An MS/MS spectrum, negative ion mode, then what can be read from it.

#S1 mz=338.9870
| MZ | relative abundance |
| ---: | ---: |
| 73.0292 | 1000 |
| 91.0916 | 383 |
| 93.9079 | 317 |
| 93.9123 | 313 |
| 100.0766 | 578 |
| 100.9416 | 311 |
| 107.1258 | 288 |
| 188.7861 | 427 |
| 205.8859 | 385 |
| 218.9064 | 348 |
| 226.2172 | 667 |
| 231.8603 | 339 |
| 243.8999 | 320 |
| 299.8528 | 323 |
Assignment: Reads as inorganic or metal-containing ion. Confidence 0.65. Retention 17.7 min. CE 30.

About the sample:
Sample origin: Mus musculus
MS platform: Thermo Scientific Orbitrap Fusion
Preparation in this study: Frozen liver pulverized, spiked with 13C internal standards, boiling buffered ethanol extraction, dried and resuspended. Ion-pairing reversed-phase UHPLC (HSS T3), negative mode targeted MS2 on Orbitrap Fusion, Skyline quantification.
Genotype: Slc25a13 knockout
Material: liver
Treatment: 5% glycerol in drinking water
Method: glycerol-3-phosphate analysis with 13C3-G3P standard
Time: 2 days
Title: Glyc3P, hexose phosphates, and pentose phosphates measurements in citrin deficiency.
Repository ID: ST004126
